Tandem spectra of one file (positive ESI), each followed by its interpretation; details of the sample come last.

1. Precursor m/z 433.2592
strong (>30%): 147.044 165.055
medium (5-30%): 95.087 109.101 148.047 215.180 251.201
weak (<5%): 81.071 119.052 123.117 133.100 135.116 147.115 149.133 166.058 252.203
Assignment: Ion C25H37O6+, likely [M+H]+ of C25H36O6; structure open. Another ion of the same compound would help confirm this. Elutes at 401 s.
Assigned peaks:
109.101 = C8H13+
135.116 = C10H15+
147.044 = C9H7O2+
165.055 = C9H9O3+
215.180 = C16H23+
251.201 = C16H27O2+

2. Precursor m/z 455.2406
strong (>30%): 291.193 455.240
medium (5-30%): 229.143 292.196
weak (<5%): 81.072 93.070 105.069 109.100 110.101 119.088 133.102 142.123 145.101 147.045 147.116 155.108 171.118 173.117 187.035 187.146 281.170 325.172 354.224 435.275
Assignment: Ion C25H36NaO6+, likely [M+Na]+ of C25H36O6; structure open. This scan alone may not settle the call. Elutes at 404 s.
Assigned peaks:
93.070 = C7H9+
105.069 = C8H9+
171.118 = C13H15+
229.143 = C12H21O4+
291.193 = C16H28NaO3+
455.240 = precursor

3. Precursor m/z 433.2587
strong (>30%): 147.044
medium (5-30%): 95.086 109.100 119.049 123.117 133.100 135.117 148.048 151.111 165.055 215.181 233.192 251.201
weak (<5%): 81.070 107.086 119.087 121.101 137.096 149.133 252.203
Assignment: Ion C25H37O6+, likely [M+H]+ of C25H36O6; structure open. Elutes at 408 s.
Assigned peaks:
81.070 = C6H9+
95.086 = C7H11+
109.100 = C8H13+
119.049 = C8H7O+
123.117 = C9H15+
135.117 = C10H15+
147.044 = C9H7O2+
151.111 = C10H15O+
165.055 = C9H9O3+
251.201 = C16H27O2+

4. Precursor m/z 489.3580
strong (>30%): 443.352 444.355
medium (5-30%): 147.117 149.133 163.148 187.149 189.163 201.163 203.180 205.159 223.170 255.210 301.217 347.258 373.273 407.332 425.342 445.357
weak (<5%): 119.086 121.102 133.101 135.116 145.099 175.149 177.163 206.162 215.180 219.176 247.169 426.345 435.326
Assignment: [M+H]+ of C30H48O5; a weak lead is Asiatic Acid, CC1CCC2(C(=O)O)CCC3(C)C(=CCC4C5(C)CC(O)C(O)C(C)(CO)C5CCC43C)C2C1C or something close to it. Class: Prenol lipids. Elutes at 417 s.
Structure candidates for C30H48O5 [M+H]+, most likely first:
Asiatic Acid, CC1CCC2(C(=O)O)CCC3(C)C(=CCC4C5(C)CC(O)C(O)C(C)(CO)C5CCC43C)C2C1C, p=27%
bayogenin, CC1(C)CCC2(C(=O)O)CCC3(C)C(=CCC4C5(C)CC(O)C(O)C(C)(CO)C5CCC43C)C2C1, p=22%
euscaphic acid, CC1CCC2(C(=O)O)CCC3(C)C(=CCC4C5(C)CC(O)C(O)C(C)(C)C5CCC43C)C2C1(C)O, p=17%
CC1C(O)CC2(C(=O)O)CCC3(C)C(=CCC4C5(C)CC(O)C(O)C(C)(C)C5CCC43C)C2C1C, p=4%
not listed, p=30%
Assigned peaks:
121.102 = C9H13+
147.117 = C11H15+
149.133 = C11H17+
163.148 = C12H19+
177.163 = C13H21+
187.149 = C14H19+
189.163 = C14H21+
201.163 = C15H21+
205.159 = C14H21O+
223.170 = C14H23O2+
247.169 = C16H23O2+
255.210 = C19H27+
301.217 = C20H29O2+
347.258 = C22H35O3+
373.273 = C24H37O3+
407.332 = C29H43O+
425.342 = C29H45O2+
443.352 = C29H47O3+

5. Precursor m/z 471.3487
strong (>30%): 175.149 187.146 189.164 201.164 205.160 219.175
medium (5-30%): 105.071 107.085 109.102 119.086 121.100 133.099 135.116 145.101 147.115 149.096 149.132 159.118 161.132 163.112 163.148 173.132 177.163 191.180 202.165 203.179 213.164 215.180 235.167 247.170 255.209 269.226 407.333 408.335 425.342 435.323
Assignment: [M+H]+ of C30H46O4; best candidate, uncertain: enoxolone, CC1(C(=O)O)CCC2(C)CCC3(C)C(=CC(=O)C4C5(C)CCC(O)C(C)(C)C5CCC43C)C2C1. This scan alone may not settle the call. Elutes at 426 s.
Structure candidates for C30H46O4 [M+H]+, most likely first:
enoxolone, CC1(C(=O)O)CCC2(C)CCC3(C)C(=CC(=O)C4C5(C)CCC(O)C(C)(C)C5CCC43C)C2C1, p=55%
Obtusilin, CC1CCC2(C(=O)O)CCC3(C)C(=CC(=O)C4C5(C)CCC(O)C(C)(C)C5CCC43C)C2C1C, p=6%
CC1(C)CCC2(C(=O)O)CCC3(C)C(=CC(=O)C4C5(C)CCC(O)C(C)(C)C5CCC43C)C2C1, p=5%
not listed, p=34%
Assigned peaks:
107.085 = C8H11+
119.086 = C9H11+
135.116 = C10H15+
145.101 = C11H13+
149.096 = C10H13O+
149.132 = C11H17+
159.118 = C12H15+
161.132 = C12H17+
163.112 = C11H15O+
163.148 = C12H19+
173.132 = C13H17+
175.149 = C13H19+
177.163 = C13H21+
189.164 = C14H21+
201.164 = C15H21+
203.179 = C15H23+
213.164 = C16H21+
215.180 = C16H23+
269.226 = C20H29+
425.342 = C29H45O2+

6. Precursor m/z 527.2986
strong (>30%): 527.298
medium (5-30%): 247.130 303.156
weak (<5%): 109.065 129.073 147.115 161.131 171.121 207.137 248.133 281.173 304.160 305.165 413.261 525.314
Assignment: Best ion formula, uncertain: C29H44NaO7+. Elutes at 448 s.
Assigned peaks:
161.131 = C12H17+
207.137 = C13H19O2+
247.130 = C13H20NaO3+
281.173 = C16H25O4+
303.156 = C16H24NaO4+
527.298 = precursor

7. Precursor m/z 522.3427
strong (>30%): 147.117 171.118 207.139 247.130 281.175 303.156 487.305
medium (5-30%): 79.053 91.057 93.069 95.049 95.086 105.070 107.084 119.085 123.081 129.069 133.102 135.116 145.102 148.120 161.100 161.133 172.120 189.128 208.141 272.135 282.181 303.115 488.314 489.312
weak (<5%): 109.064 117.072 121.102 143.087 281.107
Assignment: Best ion formula, uncertain: C29H48NO7+. Another ion of the same compound would help confirm this. Elutes at 452 s.
Assigned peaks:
79.053 = C6H7+
93.069 = C7H9+
95.049 = C6H7O+
95.086 = C7H11+
105.070 = C8H9+
109.064 = C7H9O+
119.085 = C9H11+
123.081 = C8H11O+
133.102 = C10H13+
135.116 = C10H15+
147.117 = C11H15+
161.133 = C12H17+
171.118 = C13H15+
189.128 = C13H17O+
281.175 = C16H25O4+
487.305 = C29H43O6+

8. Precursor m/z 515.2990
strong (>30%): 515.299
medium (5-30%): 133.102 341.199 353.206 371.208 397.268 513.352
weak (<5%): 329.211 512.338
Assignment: Best ion formula, uncertain: C28H44NaO7+. This scan alone may not settle the call. Elutes at 453 s.

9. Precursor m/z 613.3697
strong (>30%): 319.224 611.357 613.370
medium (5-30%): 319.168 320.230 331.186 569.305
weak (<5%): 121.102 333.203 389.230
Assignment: Best ion formula, uncertain: C34H54NaO8+. This scan alone may not settle the call. Elutes at 454 s.

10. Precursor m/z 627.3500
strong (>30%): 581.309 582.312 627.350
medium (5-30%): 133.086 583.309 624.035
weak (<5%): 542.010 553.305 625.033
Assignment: Ion C34H52NaO9+, likely [M+Na]+ of C34H52O9; structure open. Elutes at 463 s.
Assigned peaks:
581.309 = C32H46NaO8+
627.350 = precursor

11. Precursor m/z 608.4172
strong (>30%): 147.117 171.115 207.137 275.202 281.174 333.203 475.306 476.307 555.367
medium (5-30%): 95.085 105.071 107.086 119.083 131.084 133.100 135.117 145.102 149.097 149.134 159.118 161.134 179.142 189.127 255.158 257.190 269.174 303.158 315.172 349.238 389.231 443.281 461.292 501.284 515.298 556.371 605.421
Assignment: Ion C34H58NO8+, likely [M+NH4]+ of C34H54O8; structure open. Elutes at 470 s.
Assigned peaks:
95.085 = C7H11+
107.086 = C8H11+
133.100 = C10H13+
135.117 = C10H15+
145.102 = C11H13+
147.117 = C11H15+
179.142 = C12H19O+
189.127 = C13H17O+
207.137 = C13H19O2+
255.158 = C14H23O4+
257.190 = C18H25O+
269.174 = C15H25O4+
281.174 = C16H25O4+
303.158 = C18H23O4+
349.238 = C21H33O4+
389.231 = C23H33O5+
475.306 = C28H43O6+
555.367 = C34H51O6+

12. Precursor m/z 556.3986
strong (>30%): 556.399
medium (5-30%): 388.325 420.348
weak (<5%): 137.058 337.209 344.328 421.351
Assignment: Candidate ion formulas, none certain: C27H59NO8P+ (89% of fragment height). Elutes at 483 s.

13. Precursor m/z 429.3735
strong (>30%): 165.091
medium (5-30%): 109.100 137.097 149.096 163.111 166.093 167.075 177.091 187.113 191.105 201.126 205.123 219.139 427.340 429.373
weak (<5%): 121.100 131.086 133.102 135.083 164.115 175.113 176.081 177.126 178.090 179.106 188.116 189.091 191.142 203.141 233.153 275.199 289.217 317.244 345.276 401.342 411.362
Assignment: Ion formula C29H49O2+; adduct and structure open. Class: Prenol lipids. This scan alone may not settle the call. Elutes at 632 s.
Structure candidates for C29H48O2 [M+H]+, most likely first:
C=C(C)CCCC(C)CCCC(C)CCCC1(C)CCc2c(C)c(O)c(C)c(C)c2O1, p=30%
C=C(C)C(CCC(C)CCCC(C)C)CCC1(C)CCc2c(C)c(O)c(C)c(C)c2O1, p=3%
not listed, p=67%
Assigned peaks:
149.096 = C10H13O+
163.111 = C11H15O+
165.091 = C10H13O2+
177.091 = C11H13O2+
233.153 = C15H21O2+
275.199 = C18H27O2+
289.217 = C19H29O2+
401.342 = C27H45O2+
429.373 = precursor

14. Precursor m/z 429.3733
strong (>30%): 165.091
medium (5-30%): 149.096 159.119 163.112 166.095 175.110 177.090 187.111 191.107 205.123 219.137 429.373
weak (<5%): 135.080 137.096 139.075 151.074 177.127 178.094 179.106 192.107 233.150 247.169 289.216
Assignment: Ion C29H49O2+, likely [M+H]+ of C29H48O2; structure open. Class: Prenol lipids. Elutes at 634 s.
Structure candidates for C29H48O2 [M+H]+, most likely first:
C=C(C)CCCC(C)CCCC(C)CCCC1(C)CCc2c(C)c(O)c(C)c(C)c2O1, p=30%
C=C(C)C(CCC(C)CCCC(C)C)CCC1(C)CCc2c(C)c(O)c(C)c(C)c2O1, p=3%
not listed, p=67%
Assigned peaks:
137.096 = C9H13O+
139.075 = C8H11O2+
149.096 = C10H13O+
163.112 = C11H15O+
165.091 = C10H13O2+
177.127 = C12H17O+
187.111 = C13H15O+
191.107 = C12H15O2+
205.123 = C13H17O2+
247.169 = C16H23O2+
429.373 = precursor

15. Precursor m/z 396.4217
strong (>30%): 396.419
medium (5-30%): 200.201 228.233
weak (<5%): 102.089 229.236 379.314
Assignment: Best ion formula, uncertain: C26H54NO+. Elutes at 649 s.
Structure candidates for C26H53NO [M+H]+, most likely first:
N-dodecyltetradecanamide, CCCCCCCCCCCCCC(=O)NCCCCCCCCCCCC, p=48%
N-tetradecyldodecanamide, CCCCCCCCCCCCCCNC(=O)CCCCCCCCCCC, p=4%
not listed, p=48%
Assigned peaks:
200.201 = C12H26NO+
228.233 = C14H30NO+
396.419 = precursor

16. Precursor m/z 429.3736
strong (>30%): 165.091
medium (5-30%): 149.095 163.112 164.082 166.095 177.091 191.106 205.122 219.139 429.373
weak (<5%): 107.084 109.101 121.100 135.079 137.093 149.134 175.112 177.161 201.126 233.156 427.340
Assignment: Ion C29H49O2+, likely [M+H]+ of C29H48O2; structure open. Class: Prenol lipids. This scan alone may not settle the call. Elutes at 672 s.
Structure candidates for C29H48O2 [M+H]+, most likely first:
Cc1c(C)c2c(c(C)c1O)CCC(C)(C=CCC(C)CCCC(C)CCCC(C)C)O2, p=17%
Cc1c(C)c2c(c(C)c1O)CCC(C)(CCCC(C)CCCC(C)CCC1CC1C)O2, p=5%
C=C(C)C(CCC(C)CCCC(C)C)CCC1(C)CCc2c(C)c(O)c(C)c(C)c2O1, p=4%
CCCCCCCCCCCCCC=CCC1(C)CCc2c(C)c(O)c(C)c(C)c2O1, p=3%
not listed, p=71%
Assigned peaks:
109.101 = C8H13+
135.079 = C9H11O+
163.112 = C11H15O+
164.082 = C10H12O2+•
165.091 = C10H13O2+
175.112 = C12H15O+
177.091 = C11H13O2+
191.106 = C12H15O2+
205.122 = C13H17O2+
429.373 = precursor

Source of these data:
Source given for the study: food metagenome
Instrument: maXis
Study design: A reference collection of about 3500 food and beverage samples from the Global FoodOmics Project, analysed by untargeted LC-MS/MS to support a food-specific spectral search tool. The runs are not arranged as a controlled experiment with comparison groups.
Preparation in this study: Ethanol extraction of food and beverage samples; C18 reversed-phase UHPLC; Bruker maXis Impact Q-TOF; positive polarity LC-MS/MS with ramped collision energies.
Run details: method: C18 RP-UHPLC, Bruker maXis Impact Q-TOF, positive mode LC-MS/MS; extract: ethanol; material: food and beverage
Data set: Global Foodomics dataset 3500
Repository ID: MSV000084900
